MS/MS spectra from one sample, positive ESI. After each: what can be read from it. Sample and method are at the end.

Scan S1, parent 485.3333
strong (>30%): 114.092 [C6H12NO+]
medium (5-30%): 96.081 [C6H10N+] 101.060 [C5H9O2+] 129.055 [C6H9O3+] 131.118 [C6H15N2O+] 209.165 [C12H21N2O+] 227.175 [C12H23N2O2+] 228.159 [C12H22NO3+] 244.202 [C12H26N3O2+] 340.259 [C18H34N3O3+]
-> Ion C24H45N4O6+, likely [M+H]+ of C24H44N4O6; structure open. Likely class: Carboxylic acids and derivatives. (p = 0.90). Elutes at 4.0 min.

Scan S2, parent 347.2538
strong (>30%): 74.097 [C4H12N+] 114.092 [C6H12NO+]
medium (5-30%): 57.071 [C4H9+] 111.044 [C6H7O2+] 242.139 274.165 [C13H24NO5+ loss of C4H11N]
weak (<5%): 132.102 143.070 214.144 224.129
-> Best ion formula, uncertain: C17H35N2O5+. (p = 0.59). Elutes at 4.1 min.

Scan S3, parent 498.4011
strong (>30%): 74.097 100.112 209.165 210.149 [C12H20NO2+] 435.333 [C23H47O7+ loss of C2H9NO] 453.344 [C23H49O8+ loss of C2H7N]
medium (5-30%): 57.071 [C4H9+] 114.092 182.154 [C11H20NO+] 219.033
-> Best ion formula, uncertain: C25H56NO8+. This spectrum alone may not be enough to confirm it. (p = 0.66). Elutes at 4.1 min.

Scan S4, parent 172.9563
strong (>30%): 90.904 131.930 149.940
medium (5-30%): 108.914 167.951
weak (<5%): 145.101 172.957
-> Reads as inorganic or metal-containing ion. (p = 0.80). Elutes at 4.1 min.

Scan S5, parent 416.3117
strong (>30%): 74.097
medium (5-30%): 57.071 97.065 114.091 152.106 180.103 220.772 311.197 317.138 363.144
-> Tentative formulas, best first: C21H42N3O5+, score 0.23. Small ions: 114.091 C6H12NO+, 97.065 C6H9O+, 74.097 C4H12N+. Elutes at 4.1 min.

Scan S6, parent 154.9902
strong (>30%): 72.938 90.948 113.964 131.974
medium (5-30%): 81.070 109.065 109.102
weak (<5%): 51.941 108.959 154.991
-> Reads as inorganic or metal-containing ion. (p = 0.80). Elutes at 4.2 min.

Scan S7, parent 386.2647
strong (>30%): 114.092 [C6H12NO+] 242.175 [C13H24NO3+]
medium (5-30%): 69.071 [C5H9+] 74.097 [C4H12N+] 128.071 [C6H10NO2+] 129.091 [C7H13O2+] 146.118 [C7H16NO2+] 259.202 [C13H27N2O3+]
weak (<5%): 96.081 [C6H10N+] 369.238
-> Ion C19H36N3O5+, likely [M+H]+ of C19H35N3O5; structure open. (p = 0.83). Elutes at 4.2 min.
Structure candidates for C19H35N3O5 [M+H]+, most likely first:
0.11 COC(=O)CCCCCNC(=O)CCCCCNC(=O)CCCCC(N)=O (in silico)
0.89 other

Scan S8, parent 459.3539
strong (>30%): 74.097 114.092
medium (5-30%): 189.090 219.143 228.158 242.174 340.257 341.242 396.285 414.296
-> Small ions: 114.092 C6H12NO+, 74.097 C4H12N+. Elutes at 4.2 min.

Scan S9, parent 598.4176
strong (>30%): 114.092 [C6H12NO+] 228.159 [C12H22NO3+] 341.243 [C16H31N5O3+•]
medium (5-30%): 74.097 [C4H12N+] 96.081 [C6H10N+] 209.165 [C12H21N2O+] 227.175 245.186 [C12H25N2O3+] 454.327 471.352
-> Ion C30H56N5O7+, likely [M+H]+ of C30H55N5O7; structure open. (p = 0.79). Elutes at 4.2 min.
Structure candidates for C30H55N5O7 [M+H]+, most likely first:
0.10 NC(=O)CCCCCNC(=O)CCCCCNC(=O)CCCCCNC(=O)CCCCCNC(=O)CCCCC(=O)O (in silico)
0.90 other

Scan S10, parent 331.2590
strong (>30%): 74.097 [C4H12N+] 114.092 [C6H12NO+]
medium (5-30%): 57.071 [C4H9+] 146.117 [C7H16NO2+] 258.170 [C13H24NO4+ loss of C4H11N]
weak (<5%): 67.055 226.144 285.111 285.148
-> Best ion formula, uncertain: C17H35N2O4+. (p = 0.52). Elutes at 4.2 min.

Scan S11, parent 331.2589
strong (>30%): 74.097 [C4H12N+] 114.092 [C6H12NO+]
medium (5-30%): 57.071 [C4H9+] 146.117 [C7H16NO2+] 258.170 [C13H24NO4+ loss of C4H11N]
weak (<5%): 157.101 [C12H13+] 197.096 211.111 285.112 285.149
-> Best ion formula, uncertain: C17H35N2O4+. (p = 0.52). Elutes at 4.3 min.

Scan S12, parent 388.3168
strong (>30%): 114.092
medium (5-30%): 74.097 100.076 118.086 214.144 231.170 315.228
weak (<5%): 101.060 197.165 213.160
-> Tentative formulas, best first: C20H42N3O4+, score 0.24. Small ions: 118.086 C5H12NO2+, 114.092 C6H12NO+, 100.076 C5H10NO+, 74.097 C4H12N+. Elutes at 4.5 min.

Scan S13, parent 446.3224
strong (>30%): 74.097 [C4H12N+] 114.092 [C6H12NO+] 242.175 [C13H24NO3+] 355.222
medium (5-30%): 96.081 [C6H10N+] 129.091 [C7H13O2+] 146.118 [C7H16NO2+] 217.166 228.160 [C12H22NO3+] 373.232
-> Ion C22H44N3O6+, likely [M+NH4]+ of C22H40N2O6; structure open. (p = 0.77). Elutes at 4.5 min.

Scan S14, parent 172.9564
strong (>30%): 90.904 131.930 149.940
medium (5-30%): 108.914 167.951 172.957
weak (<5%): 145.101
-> Reads as inorganic or metal-containing ion. (p = 0.80). Elutes at 4.6 min.

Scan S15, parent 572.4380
strong (>30%): 114.092 [C6H12NO+] 242.175 355.259 [C17H33N5O3+•]
medium (5-30%): 74.097 [C4H12N+] 129.091 [C7H13O2+] 146.117 [C7H16NO2+] 259.202 [C13H27N2O3+] 372.286 482.322 499.349 [C25H47N4O6+ loss of C4H11N]
-> Best ion formula, uncertain: C29H58N5O6+. Another ion of the same compound would help confirm this. (p = 0.74). Elutes at 4.6 min.

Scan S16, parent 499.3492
strong (>30%): 74.097 [C4H12N+] 114.092 [C6H12NO+] 210.149 [C12H20NO2+]
medium (5-30%): 96.081 [C6H10N+] 100.113 [C6H14N+] 115.095 129.091 [C7H13O2+] 182.154 [C11H20NO+] 217.792 340.230
-> Ion C25H47N4O6+, likely [M+H]+ of C25H46N4O6; structure open. (p = 0.89). Elutes at 4.7 min.

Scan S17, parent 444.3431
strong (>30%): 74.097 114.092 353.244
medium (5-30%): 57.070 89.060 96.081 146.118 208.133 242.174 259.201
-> Tentative formulas, best first: C23H46N3O5+, score 0.40. Small ions: 146.118 C7H16NO2+, 114.092 C6H12NO+, 96.081 C6H10N+, 89.060 C4H9O2+, 74.097 C4H12N+, 57.070 C4H9+. Elutes at 4.7 min.

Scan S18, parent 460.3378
strong (>30%): 114.092 [C6H12NO+] 242.175 [C13H24NO3+]
medium (5-30%): 129.091 [C7H13O2+] 146.118 [C7H16NO2+] 228.159 [C12H22NO3+] 259.201 369.238 387.249
weak (<5%): 69.071 [C5H9+] 74.097 [C4H12N+]
-> Ion C23H46N3O6+, likely [M+NH4]+ of C23H42N2O6; structure open. (p = 0.85). Elutes at 4.8 min.

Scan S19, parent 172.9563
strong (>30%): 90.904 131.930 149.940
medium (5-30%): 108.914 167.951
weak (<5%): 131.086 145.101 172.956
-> Reads as inorganic or metal-containing ion. (p = 0.80). Elutes at 4.8 min.

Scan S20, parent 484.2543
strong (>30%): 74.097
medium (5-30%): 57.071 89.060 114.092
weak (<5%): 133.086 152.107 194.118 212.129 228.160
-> Small ions: 114.092 C6H12NO+, 89.060 C4H9O2+, 74.097 C4H12N+. Elutes at 4.8 min.

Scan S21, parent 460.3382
strong (>30%): 74.097 [C4H12N+] 114.092 [C6H12NO+] 224.128 [C12H18NO3+] 355.222
medium (5-30%): 57.071 [C4H9+] 132.102 [C6H14NO2+] 196.134 [C11H18NO2+] 228.159 309.218 337.214
-> Ion C23H46N3O6+, likely [M+NH4]+ of C23H42N2O6; structure open. A better scan would help confirm this. (p = 0.79). Elutes at 4.9 min.

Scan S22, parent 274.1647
strong (>30%): 69.071 [C5H9+] 96.081 [C6H10N+] 101.060 [C5H9O2+] 114.055 [C5H8NO2+] 114.092 [C6H12NO+] 129.055 [C6H9O3+] 129.091 [C7H13O2+] 182.118 [C10H16NO2+ loss of C3H8O3] 210.112 [C11H16NO3+ loss of C2H8O2] 242.138 [C12H20NO4+ loss of CH4O]
-> [M+H]+ of C13H23NO5; a weak lead is 6-[(6-methoxy-6-oxohexyl)amino]-6-oxohexanoic acid, COC(=O)CCCCCNC(=O)CCCCC(=O)O or something close to it. (p = 0.52). Elutes at 4.9 min.
Structure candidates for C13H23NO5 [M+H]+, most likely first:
0.11 COC(=O)CCCCCNC(=O)CCCC(=O)OC (in silico)
0.04 6-[(6-methoxy-6-oxohexyl)amino]-6-oxohexanoic acid, COC(=O)CCCCCNC(=O)CCCCC(=O)O
0.85 other

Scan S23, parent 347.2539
strong (>30%): 74.097 [C4H12N+] 96.081 [C6H10N+] 210.112 242.138
medium (5-30%): 57.071 [C4H9+] 114.055 [C5H8NO2+] 114.091 [C6H12NO+] 129.055 [C6H9O3+] 228.123 274.165 [C13H24NO5+ loss of C4H11N]
-> Best ion formula, uncertain: C17H35N2O5+. Another ion of the same compound would help confirm this. (p = 0.57). Elutes at 4.9 min.

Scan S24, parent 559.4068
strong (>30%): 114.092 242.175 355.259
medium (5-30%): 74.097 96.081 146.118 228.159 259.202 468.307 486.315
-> Tentative formulas, best first: C28H55N4O7+, score 0.10. Small ions: 146.118 C7H16NO2+, 114.092 C6H12NO+, 96.081 C6H10N+, 74.097 C4H12N+. Elutes at 4.9 min.

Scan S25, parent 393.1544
strong (>30%): 74.097 114.092 218.923 283.133 [C18H19O3+] 287.129 [C17H19O4+] 301.144 [C18H21O4+ loss of C2H4O4] 329.136 347.147 375.145 [C20H23O7+ loss of H2O] 393.155 [C20H25O8+ precursor]
-> Ion C20H25O8+, likely [M+H]+ of C20H24O8; structure open. (p = 0.89). Elutes at 4.9 min.

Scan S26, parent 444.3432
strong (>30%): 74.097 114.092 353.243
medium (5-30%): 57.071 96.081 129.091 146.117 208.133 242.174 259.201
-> Small ions: 114.092 C6H12NO+, 96.081 C6H10N+, 74.097 C4H12N+. Elutes at 4.9 min.

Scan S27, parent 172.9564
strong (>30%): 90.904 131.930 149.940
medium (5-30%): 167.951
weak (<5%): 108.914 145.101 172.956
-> Reads as inorganic or metal-containing ion. (p = 0.80). Elutes at 5.1 min.

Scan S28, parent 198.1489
strong (>30%): 170.154 [C10H20NO+ loss of CO]
medium (5-30%): 71.086 [C5H11+] 88.113 [C5H14N+] 142.159 [C9H20N+ loss of C2O2] 198.148 [C11H20NO2+ precursor]
weak (<5%): 83.049 100.076 110.060 152.143 [C10H18N+ loss of CH2O2] 180.138
-> [M+H-H2O]+ of C11H21NO3; a weak lead is 6-oxo-6-(pentylamino)hexanoic acid, CCCCCNC(=O)CCCCC(=O)O or something close to it. (p = 0.51). Elutes at 5.1 min.
Structure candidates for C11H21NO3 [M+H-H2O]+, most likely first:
0.34 6-oxo-6-(pentylamino)hexanoic acid, CCCCCNC(=O)CCCCC(=O)O
0.16 6-(2-methylbutylamino)-6-oxohexanoic acid, CCC(C)CNC(=O)CCCCC(=O)O
0.05 6-(3-methylbutylamino)-6-oxohexanoic acid, CC(C)CCNC(=O)CCCCC(=O)O
0.45 other

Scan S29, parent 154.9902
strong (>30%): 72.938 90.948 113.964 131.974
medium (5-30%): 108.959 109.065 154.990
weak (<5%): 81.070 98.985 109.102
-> Reads as inorganic or metal-containing ion. (p = 0.80). Elutes at 5.1 min.

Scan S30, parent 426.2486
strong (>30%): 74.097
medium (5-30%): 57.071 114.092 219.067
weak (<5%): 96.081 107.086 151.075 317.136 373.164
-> Tentative formulas, best first: C22H36NO7+, score 0.68. Small ions: 114.092 C6H12NO+, 74.097 C4H12N+. Elutes at 5.1 min.

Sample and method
Source given for the study: environmental samples
MS platform: Q Exactive
Method: LC-MS/MS positive mode, Q Exactive
Material: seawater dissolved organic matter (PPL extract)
Setting: shipboard incubation experiment
Project: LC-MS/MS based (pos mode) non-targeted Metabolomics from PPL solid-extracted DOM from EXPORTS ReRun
